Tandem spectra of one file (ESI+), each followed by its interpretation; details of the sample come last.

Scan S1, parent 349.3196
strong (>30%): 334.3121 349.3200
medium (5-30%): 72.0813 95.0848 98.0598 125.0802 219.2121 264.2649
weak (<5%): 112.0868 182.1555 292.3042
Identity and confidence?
Tentative composition C20H42N2NaO+. This ion alone may not settle the call. Some main peaks are unassigned, so the spectrum may be mixed. Retention 6.2 min.

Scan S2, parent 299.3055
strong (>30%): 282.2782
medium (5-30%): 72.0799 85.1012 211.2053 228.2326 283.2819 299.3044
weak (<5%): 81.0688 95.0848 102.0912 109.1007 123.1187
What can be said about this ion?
C18H39N2O+; most likely C18H38N2O as [M+H]+. No structure assigned. Class: Fatty Acyls. Estimated probability 0.97. Retention 5.6 min.
Candidates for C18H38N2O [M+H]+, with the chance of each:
  N-(4-aminobutyl)tetradecanamide, CCCCCCCCCCCCCC(=O)NCCCCN 30%
  something else 70%
Peak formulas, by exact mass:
  m/z 72.0799 C4H10N+
  m/z 85.1012 C6H13+
  m/z 95.0848 C7H11+
  m/z 211.2053 C14H27O+ (C4H12N2 lost)
  m/z 228.2326 C14H30NO+ (C4H9N lost)
  m/z 282.2782 C18H36NO+ (NH3 lost)
  m/z 299.3044 C18H39N2O+ (precursor)

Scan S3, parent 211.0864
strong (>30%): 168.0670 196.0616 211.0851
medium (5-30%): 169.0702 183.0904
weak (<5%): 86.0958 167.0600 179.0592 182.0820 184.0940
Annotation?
[M+H]+ of C13H10N2O; best candidate, uncertain: Pyocyanin, C[n+]1c2ccccc2nc2c([O-])cccc21. This spectrum alone may not be enough to confirm it. Estimated probability 0.63. Retention 0.3 min.
Candidates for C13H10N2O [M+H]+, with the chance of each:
  Pyocyanin, C[n+]1c2ccccc2nc2c([O-])cccc21 63%
  something else 37%
Peak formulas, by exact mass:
  m/z 168.0670 C11H8N2+•
  m/z 183.0904 C12H11N2+ (CO lost)
  m/z 211.0851 C13H11N2O+ (precursor)

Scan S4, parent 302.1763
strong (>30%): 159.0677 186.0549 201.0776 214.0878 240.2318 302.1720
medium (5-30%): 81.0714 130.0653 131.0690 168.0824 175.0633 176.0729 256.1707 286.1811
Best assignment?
Mass differences fit CH2O2 to 256.1707. Small ions: 130.0653 C9H8N+. Retention 5.4 min.

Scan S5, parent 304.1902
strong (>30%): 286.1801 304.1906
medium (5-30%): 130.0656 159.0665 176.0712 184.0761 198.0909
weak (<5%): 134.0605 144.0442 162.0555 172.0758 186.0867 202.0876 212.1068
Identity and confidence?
Tentative composition C18H26NO3+. This scan alone may not settle the call. Estimated probability 0.81. Retention 5.2 min.
Peak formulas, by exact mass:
  m/z 130.0656 C9H8N+ (C9H18O3 lost)
  m/z 162.0555 C9H8NO2+ (C9H18O lost)
  m/z 176.0712 C10H10NO2+ (C8H16O lost)
  m/z 286.1801 C18H24NO2+ (H2O lost)
  m/z 304.1906 C18H26NO3+ (precursor)

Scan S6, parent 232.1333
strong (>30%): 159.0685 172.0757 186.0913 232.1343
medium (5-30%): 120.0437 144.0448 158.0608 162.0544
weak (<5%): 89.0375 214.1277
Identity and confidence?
Mass differences fit C2H6O to 186.0913. Small ions: 120.0437 C7H6NO+. Retention 4.3 min.

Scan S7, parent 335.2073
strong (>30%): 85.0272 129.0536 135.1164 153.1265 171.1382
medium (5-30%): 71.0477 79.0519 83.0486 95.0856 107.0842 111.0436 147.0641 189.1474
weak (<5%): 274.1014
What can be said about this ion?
Tentative composition C16H31O7+. This ion alone may not settle the call. Estimated probability 0.80. Retention 4.5 min.
Peak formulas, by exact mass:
  m/z 83.0486 C5H7O+
  m/z 85.0272 C4H5O2+
  m/z 95.0856 C7H11+
  m/z 111.0436 C6H7O2+
  m/z 129.0536 C6H9O3+
  m/z 135.1164 C10H15+
  m/z 147.0641 C6H11O4+ (C10H20O3 lost)
  m/z 153.1265 C10H17O+ (C6H14O6 lost)
  m/z 171.1382 C10H19O2+ (C6H12O5 lost)
  m/z 189.1474 C10H21O3+ (C6H10O4 lost)

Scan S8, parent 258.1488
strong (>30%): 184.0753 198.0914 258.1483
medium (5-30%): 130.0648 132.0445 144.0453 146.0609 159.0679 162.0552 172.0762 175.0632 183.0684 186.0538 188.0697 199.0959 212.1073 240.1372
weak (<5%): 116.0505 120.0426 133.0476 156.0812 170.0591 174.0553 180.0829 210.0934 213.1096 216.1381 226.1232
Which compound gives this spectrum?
Mass differences fit C2H6O to 212.1073. Tentative formulas, best first: C16H20NO2+ (45% of fragment height). The first would be C16H19NO2 as [M+H]+. Under C16H20NO2+: fragment formulas: 240.1372 C16H18NO+, 226.1232 C15H16NO+, 212.1073 C14H14NO+, 198.0914 C13H12NO+, 188.0697 C11H10NO2+, 186.0538 C11H8NO2+, 184.0753 C12H10NO+, 174.0553 C10H8NO2+, 172.0762 C11H10NO+, 162.0552 C9H8NO2+, 156.0812 C11H10N+, 132.0445 C8H6NO+, 130.0648 C9H8N+. Retention 5.1 min.

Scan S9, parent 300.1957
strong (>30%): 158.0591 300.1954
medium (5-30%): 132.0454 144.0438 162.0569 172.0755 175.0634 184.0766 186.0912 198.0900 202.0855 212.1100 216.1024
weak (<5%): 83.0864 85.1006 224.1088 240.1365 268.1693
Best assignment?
Small ions: 144.0438 C9H6NO+, 85.1006 C6H13+. Retention 6.1 min.

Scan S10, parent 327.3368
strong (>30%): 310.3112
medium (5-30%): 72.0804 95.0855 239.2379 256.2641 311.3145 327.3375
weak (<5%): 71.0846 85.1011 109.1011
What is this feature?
Composition C20H43N2O+; not identified further. Retention 6.2 min.

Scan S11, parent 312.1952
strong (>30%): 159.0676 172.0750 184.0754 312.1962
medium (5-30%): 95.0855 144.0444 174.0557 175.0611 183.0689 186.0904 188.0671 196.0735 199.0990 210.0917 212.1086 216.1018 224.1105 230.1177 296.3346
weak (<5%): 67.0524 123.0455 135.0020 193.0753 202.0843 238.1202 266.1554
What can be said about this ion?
Tentative formulas, best first: C20H26NO2+ (51% of fragment height). The first would be C20H25NO2 as [M+H]+. Under C20H26NO2+: assigned ions: 230.1177 C14H16NO2+, 216.1018 C13H14NO2+, 210.0917 C14H12NO+, 186.0904 C12H12NO+, 184.0754 C12H10NO+, 172.0750 C11H10NO+, 144.0444 C9H6NO+, 95.0855 C7H11+. Retention 6.4 min.

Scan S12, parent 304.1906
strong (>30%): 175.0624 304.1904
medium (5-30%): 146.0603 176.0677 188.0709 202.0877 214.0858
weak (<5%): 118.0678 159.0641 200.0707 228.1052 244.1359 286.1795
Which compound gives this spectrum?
Tentative composition C18H26NO3+. This spectrum alone may not be enough to confirm it. Estimated probability 0.68. Retention 6.5 min.
Peak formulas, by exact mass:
  m/z 146.0603 C9H8NO+ (C9H18O2 lost)
  m/z 175.0624 C10H9NO2+•
  m/z 188.0709 C11H10NO2+ (C7H16O lost)
  m/z 304.1904 C18H26NO3+ (precursor)

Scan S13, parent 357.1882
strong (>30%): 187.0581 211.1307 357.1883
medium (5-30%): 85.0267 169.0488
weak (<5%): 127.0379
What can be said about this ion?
C16H30NaO7+; most likely C16H30O7 as [M+Na]+. No structure assigned. Class: Fatty Acyls. Estimated probability 0.75. Retention 4.6 min.
Candidates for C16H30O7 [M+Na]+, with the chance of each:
  CCCCCCC(C)(CC(=O)O)OC1OC(C)C(O)C(O)C1O 11%
  3-O-rhamnopyranosyl-3-hydroxydecanoic acid, CCCCCCCC(CC(=O)O)OC1OC(C)C(O)C(O)C1O 6%
  CCCCCCCCC(OC1OC(C)C(O)C(O)C1O)C(=O)O 5%
  CCCC(CCCCCC(=O)O)OC1OC(C)C(O)C(O)C1O 4%
  something else 74%
Peak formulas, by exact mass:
  m/z 85.0267 C2H6NaO2+
  m/z 127.0379 C6H7O3+
  m/z 169.0488 C8H9O4+ (C8H21NaO3 lost)
  m/z 187.0581 C6H12NaO5+ (C10H18O2 lost)
  m/z 211.1307 C10H20NaO3+ (C6H10O4 lost)
  m/z 357.1883 C16H30NaO7+ (precursor)

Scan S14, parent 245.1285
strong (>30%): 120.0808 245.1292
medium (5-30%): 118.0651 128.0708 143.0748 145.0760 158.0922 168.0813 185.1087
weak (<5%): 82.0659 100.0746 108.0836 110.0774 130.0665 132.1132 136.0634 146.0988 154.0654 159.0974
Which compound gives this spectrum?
C14H17N2O2+; most likely C14H16N2O2 as [M+H]+. No structure assigned. Estimated probability 0.84. Retention 0.7 min.
Peak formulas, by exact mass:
  m/z 82.0659 C5H8N+ (C9H9NO2 lost)
  m/z 100.0746 C5H10NO+ (C9H7NO lost)
  m/z 118.0651 C8H8N+ (C6H9NO2 lost)
  m/z 120.0808 C8H10N+ (C6H7NO2 lost)
  m/z 128.0708 C6H10NO2+ (C8H7N lost)
  m/z 136.0634 C7H8N2O+•
  m/z 145.0760 C9H9N2+ (C5H8O2 lost)
  m/z 154.0654 C11H8N+ (C3H9NO2 lost)
  m/z 168.0813 C12H10N+ (C2H7NO2 lost)
  m/z 245.1292 C14H17N2O2+ (precursor)

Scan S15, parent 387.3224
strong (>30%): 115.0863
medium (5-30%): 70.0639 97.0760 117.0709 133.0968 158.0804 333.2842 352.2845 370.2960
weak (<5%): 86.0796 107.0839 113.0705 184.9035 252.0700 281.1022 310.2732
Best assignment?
[M+H]+ of C21H42N2O4; a weak lead is 3-hydroxyhexadecanoyl ornithine, CCCCCCCCCCCCCC(O)CC(=O)NC(CCCN)C(=O)O or something close to it. Class: Carboxylic acids and derivatives. Estimated probability 0.69. Retention 5.6 min.
Candidates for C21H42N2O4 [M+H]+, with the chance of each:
  3-hydroxyhexadecanoyl ornithine, CCCCCCCCCCCCCC(O)CC(=O)NC(CCCN)C(=O)O 21%
  something else 79%
Peak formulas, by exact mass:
  m/z 97.0760 C5H9N2+
  m/z 113.0705 C5H9N2O+
  m/z 115.0863 C5H11N2O+
  m/z 133.0968 C5H13N2O2+
  m/z 158.0804 C7H12NO3+
  m/z 352.2845 C21H38NO3+ (H2O + NH3 lost)

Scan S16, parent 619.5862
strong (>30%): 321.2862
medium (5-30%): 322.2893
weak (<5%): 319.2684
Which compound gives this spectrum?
A weak lead: FA 14:0 amide of putrescine, C18H38N2O, [2M+Na]+. This ion alone may not settle the call. Estimated probability 0.73. Retention 5.6 min.
Peak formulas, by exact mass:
  m/z 321.2862 C18H38N2NaO+

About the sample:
Sample origin: Pseudomonas aeruginosa
Instrument: impact HD
Preparation in this study: Cultures in SCFM2 at 37 C for 48 h, extracted with ethyl acetate/methanol, dried, resuspended in methanol. Kinetex C18 UPLC, water-acetonitrile gradient with formic acid, Bruker Maxis II qTOF, positive ion data-dependent MS/MS.
Strain: mFLRO1 (mucoid clinical isolate)
Time: 48 h
Medium: dialyzed mucin SCFM2 artificial sputum medium
Material: culture in artificial sputum medium
Project: Pseudomonas aeruginosa Strains in dBSM SCFM2
Tags: strains
MassIVE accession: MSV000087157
